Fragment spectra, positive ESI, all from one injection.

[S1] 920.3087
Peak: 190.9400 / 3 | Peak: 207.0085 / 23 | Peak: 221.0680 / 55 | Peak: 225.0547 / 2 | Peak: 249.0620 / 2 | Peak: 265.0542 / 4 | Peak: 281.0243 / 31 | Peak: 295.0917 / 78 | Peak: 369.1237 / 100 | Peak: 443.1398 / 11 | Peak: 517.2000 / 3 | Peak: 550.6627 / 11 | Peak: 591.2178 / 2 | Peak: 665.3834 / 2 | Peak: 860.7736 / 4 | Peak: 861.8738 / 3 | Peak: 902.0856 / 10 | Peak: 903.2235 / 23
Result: Reads as siloxane background ion. A better scan would help confirm this. Confidence 0.93. Elutes at 67.4 min.

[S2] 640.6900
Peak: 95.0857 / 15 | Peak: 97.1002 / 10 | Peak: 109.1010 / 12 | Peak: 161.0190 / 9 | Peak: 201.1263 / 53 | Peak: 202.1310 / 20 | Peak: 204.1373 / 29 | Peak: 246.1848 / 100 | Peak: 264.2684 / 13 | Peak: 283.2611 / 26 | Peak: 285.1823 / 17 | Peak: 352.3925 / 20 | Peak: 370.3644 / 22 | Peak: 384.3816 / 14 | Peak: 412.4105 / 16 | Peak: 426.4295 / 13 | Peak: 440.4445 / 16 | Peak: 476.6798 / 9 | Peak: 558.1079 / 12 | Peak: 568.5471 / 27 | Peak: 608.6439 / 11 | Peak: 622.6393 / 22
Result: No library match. No confident formula. Fragments with one fitting formula: 109.1010 C8H13+, 97.1002 C7H13+, 95.0857 C7H11+. Elutes at 67.1 min.

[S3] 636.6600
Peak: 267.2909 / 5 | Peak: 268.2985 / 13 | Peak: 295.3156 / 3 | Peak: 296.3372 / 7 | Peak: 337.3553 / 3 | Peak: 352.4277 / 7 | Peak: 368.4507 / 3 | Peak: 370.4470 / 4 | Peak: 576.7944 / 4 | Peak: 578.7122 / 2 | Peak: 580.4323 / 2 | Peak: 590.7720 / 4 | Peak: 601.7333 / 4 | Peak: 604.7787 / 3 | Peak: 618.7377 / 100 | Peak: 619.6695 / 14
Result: Ion formula C42H86NO2+; adduct and structure open. A better scan would help confirm this. Elutes at 66.9 min.

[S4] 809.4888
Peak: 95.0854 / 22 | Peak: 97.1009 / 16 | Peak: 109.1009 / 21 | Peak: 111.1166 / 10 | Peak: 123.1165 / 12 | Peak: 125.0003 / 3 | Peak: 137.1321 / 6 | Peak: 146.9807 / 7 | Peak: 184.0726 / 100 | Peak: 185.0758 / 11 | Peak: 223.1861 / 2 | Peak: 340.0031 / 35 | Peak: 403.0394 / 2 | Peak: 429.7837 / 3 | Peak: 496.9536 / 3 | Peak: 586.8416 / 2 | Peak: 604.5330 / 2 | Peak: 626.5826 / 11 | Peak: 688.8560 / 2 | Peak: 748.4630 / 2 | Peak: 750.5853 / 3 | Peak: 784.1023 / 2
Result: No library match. No confident formula. Fragments with one fitting formula: 137.1321 C10H17+, 123.1165 C9H15+, 111.1166 C8H15+, 109.1009 C8H13+, 97.1009 C7H13+, 95.0854 C7H11+. Elutes at 67.3 min.

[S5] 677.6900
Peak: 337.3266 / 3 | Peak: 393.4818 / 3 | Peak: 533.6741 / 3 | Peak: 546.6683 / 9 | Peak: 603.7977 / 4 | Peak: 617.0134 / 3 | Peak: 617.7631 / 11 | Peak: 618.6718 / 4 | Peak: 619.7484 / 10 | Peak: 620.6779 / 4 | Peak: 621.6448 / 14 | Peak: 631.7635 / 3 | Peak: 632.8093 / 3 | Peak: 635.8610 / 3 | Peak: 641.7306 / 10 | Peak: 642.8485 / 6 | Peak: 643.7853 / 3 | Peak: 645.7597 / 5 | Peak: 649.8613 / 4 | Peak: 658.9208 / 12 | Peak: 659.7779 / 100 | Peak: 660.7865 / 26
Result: Best ion formula, uncertain: C44H89N2O2+. A better scan would help confirm this. Elutes at 67.0 min.

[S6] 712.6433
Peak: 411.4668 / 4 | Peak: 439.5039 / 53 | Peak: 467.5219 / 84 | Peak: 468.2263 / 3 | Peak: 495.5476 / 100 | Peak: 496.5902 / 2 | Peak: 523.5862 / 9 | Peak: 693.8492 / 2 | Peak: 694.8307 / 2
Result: Ion formula C43H86NO6+; adduct and structure open. A better scan would help confirm this. Elutes at 67.4 min.

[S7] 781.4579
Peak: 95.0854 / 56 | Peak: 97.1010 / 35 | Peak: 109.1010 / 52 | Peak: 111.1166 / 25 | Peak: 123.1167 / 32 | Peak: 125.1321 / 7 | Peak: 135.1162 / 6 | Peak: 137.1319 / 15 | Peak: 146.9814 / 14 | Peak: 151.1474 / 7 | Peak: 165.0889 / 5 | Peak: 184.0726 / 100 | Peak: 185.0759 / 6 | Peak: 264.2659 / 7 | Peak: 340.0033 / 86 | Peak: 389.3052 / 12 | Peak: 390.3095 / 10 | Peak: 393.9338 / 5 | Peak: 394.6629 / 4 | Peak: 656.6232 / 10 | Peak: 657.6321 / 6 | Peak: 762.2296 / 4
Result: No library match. No confident formula. Fragments with one fitting formula: 125.1321 C9H17+, 123.1167 C9H15+, 111.1166 C8H15+, 109.1010 C8H13+, 97.1010 C7H13+, 95.0854 C7H11+. Elutes at 67.1 min.

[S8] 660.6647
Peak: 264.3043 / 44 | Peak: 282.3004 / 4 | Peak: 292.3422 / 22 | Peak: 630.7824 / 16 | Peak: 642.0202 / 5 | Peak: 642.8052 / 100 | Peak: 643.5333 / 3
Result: Best ion formula, uncertain: C44H86NO2+. A better scan would help confirm this. Some main peaks are unassigned, so the spectrum may be mixed. Elutes at 67.2 min.

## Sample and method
Organism: Homo sapiens
Mass spectrometer: LTQ Orbitrap Velos
Treatment: icMERS-CoV infection
Method: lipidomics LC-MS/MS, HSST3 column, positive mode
Time: 48 h
Material: primary lung fibroblasts
Study: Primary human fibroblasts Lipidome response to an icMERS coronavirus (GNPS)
